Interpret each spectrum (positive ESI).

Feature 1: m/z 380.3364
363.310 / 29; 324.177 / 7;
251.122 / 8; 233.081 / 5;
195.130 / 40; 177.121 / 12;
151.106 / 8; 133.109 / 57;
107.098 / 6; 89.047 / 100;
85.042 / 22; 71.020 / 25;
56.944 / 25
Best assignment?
Ion formula C20H46NO5+; adduct and structure open. This scan alone may not settle the call. Elutes at 16.2 min.
Peaks:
  363.310 C20H43O5+

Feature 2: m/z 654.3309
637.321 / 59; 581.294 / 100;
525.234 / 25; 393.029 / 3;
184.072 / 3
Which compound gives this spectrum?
Best ion formula, uncertain: C33H54NO8P2+. This scan alone may not settle the call. Elutes at 16.2 min.

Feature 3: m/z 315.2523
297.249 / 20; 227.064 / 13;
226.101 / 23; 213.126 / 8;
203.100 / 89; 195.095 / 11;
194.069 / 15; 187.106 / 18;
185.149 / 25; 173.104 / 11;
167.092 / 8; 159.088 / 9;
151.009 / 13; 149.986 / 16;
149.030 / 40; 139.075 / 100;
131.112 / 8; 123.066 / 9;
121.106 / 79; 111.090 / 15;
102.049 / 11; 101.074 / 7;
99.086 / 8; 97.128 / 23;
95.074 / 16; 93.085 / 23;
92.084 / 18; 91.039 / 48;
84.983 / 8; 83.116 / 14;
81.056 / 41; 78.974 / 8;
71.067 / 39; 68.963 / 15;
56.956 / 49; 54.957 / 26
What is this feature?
Formula: undetermined. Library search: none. Elutes at 16.2 min.

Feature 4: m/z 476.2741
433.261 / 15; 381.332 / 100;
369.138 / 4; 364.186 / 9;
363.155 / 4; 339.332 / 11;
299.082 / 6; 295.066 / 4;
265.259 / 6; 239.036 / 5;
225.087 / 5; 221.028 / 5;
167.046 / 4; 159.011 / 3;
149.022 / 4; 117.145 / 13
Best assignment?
Best ion formula, uncertain: C21H44NNaO7P+. This ion alone may not settle the call. Much of the strong signal is not assigned to this ion. Elutes at 16.2 min.

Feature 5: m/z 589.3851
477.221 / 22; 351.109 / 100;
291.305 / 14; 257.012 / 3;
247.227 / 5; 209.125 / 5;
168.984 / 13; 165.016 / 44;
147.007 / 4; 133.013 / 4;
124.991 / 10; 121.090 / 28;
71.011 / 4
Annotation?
Best ion formula, uncertain: C31H58O8P+. This scan alone may not settle the call. Much of the strong signal is not assigned to this ion. Elutes at 16.2 min.

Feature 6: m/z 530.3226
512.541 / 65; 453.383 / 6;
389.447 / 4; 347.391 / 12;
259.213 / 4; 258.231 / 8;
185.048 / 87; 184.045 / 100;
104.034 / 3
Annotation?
Best ion formula, uncertain: C27H49NO7P+. This scan alone may not settle the call. Elutes at 16.2 min.

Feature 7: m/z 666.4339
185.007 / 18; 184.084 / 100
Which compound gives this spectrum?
Best ion formula, uncertain: C33H65NO10P+. This ion alone may not settle the call. Much of the strong signal is not assigned to this ion. Elutes at 16.2 min.

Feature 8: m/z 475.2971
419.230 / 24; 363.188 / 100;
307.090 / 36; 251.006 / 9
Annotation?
Ion formula C28H44O4P+; adduct and structure open. This scan alone may not settle the call. Much of the strong signal is not assigned to this ion. Elutes at 16.2 min.

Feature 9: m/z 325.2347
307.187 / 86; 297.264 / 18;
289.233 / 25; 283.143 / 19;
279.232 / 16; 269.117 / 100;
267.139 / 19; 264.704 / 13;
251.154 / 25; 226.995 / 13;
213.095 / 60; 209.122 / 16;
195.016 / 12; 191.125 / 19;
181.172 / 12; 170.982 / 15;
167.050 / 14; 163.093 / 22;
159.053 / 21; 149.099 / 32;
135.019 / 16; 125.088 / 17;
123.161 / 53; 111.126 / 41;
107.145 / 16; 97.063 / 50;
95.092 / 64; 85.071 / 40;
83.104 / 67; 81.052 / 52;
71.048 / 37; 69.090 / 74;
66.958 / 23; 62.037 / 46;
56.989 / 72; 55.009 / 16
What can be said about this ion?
Best ion formula, uncertain: C17H34NaO4+. This ion alone may not settle the call. Elutes at 16.2 min.

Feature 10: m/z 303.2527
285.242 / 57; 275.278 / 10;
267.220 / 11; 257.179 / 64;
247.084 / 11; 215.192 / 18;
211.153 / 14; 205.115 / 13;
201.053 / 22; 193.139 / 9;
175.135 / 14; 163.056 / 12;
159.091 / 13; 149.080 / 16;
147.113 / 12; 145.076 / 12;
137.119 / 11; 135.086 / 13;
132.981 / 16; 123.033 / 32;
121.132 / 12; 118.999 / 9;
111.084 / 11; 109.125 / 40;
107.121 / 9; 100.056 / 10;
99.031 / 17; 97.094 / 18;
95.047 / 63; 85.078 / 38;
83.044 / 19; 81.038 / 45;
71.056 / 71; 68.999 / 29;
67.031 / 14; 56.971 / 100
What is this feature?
Best ion formula, uncertain: C17H35O4+. Much of the strong signal is not assigned to this ion. Elutes at 16.2 min.

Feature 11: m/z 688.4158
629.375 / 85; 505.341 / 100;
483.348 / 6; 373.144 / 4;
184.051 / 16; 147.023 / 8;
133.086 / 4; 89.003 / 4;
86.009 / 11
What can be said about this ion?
A weak lead: PC 25:1;O2, C33H64NO10P, [M+Na]+. Elutes at 16.2 min.
Peaks:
  629.375 C31H59NaO9P+

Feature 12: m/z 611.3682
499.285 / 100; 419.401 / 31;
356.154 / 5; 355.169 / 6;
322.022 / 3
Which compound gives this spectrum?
Best ion formula, uncertain: C31H57NaO8P+. This ion alone may not settle the call. Elutes at 16.2 min.

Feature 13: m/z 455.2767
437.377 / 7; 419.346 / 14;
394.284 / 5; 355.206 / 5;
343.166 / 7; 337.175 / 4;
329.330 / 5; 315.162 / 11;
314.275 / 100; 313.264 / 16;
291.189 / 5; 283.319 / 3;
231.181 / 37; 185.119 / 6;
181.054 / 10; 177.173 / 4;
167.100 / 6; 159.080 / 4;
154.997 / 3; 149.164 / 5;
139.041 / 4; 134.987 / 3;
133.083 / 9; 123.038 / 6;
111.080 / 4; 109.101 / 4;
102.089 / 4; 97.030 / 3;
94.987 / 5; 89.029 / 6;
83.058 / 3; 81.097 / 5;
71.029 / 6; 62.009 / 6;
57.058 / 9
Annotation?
Best ion formula, uncertain: C26H40NaO5+. This ion alone may not settle the call. Elutes at 16.2 min.

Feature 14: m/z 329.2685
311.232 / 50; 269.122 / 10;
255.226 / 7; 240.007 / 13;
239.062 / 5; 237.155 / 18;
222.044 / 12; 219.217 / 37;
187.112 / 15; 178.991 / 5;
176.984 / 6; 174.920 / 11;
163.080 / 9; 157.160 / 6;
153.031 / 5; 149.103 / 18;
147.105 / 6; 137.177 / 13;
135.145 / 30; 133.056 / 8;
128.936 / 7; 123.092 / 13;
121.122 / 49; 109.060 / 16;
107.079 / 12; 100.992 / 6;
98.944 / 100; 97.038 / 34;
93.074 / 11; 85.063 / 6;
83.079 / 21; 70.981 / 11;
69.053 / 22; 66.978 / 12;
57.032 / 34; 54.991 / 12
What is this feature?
Ion formula C19H37O4+; adduct and structure open. This scan alone may not settle the call. Much of the strong signal is not assigned to this ion. Elutes at 16.3 min.

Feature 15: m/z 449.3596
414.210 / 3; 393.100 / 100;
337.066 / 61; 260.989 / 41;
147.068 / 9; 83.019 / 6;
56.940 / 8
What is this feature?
Best ion formula, uncertain: C26H50NaO4+. This ion alone may not settle the call. Much of the strong signal is not assigned to this ion. Elutes at 16.3 min.

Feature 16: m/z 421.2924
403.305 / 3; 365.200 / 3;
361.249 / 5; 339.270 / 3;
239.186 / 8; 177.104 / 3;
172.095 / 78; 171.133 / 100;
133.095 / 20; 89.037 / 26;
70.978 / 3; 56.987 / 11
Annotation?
Ion formula C23H42NaO5+; adduct and structure open. This ion alone may not settle the call. Much of the strong signal is not assigned to this ion. Elutes at 16.3 min.

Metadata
Organism: Homo sapiens
Mass spectrometer: Orbitrap Eclipse
Method: MS/MS in quadrupole linear ion trap
Material: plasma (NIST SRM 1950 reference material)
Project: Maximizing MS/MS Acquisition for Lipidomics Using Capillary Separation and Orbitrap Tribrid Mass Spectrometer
Tags: lipidomics, nanoLC, tribrid instrument
